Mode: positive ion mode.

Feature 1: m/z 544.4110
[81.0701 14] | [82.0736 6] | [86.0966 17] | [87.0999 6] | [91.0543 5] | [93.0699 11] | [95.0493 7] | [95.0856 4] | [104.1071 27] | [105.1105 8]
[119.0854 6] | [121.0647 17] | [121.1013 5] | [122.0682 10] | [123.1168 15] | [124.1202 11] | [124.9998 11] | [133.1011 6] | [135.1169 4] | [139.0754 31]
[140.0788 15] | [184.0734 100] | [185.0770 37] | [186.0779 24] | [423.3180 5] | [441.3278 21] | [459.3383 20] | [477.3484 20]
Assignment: Low-mass fragments fit 139.0754 C8H11O2+, 133.1011 C10H13+, 123.1168 C9H15+, 121.1013 C9H13+, 121.0647 C8H9O+, 119.0854 C9H11+, 104.1071 C5H14NO+, 95.0493 C6H7O+, 93.0699 C7H9+, 86.0966 C5H12N+, 81.0701 C6H9+. Commonly read as 104.1071 (choline), though other structures fit. No formula scored well. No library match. Elutes at 9.7 min.

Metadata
Source given for the study: environmental samples
Acquired on: Q Exactive
Study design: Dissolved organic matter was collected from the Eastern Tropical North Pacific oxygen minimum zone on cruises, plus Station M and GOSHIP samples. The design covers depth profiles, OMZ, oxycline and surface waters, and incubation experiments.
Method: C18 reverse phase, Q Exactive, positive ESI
Extract: solid phase extraction (PPL), methanol
Material: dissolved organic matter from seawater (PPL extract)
Study: Lab ETNP 2017 and 2018
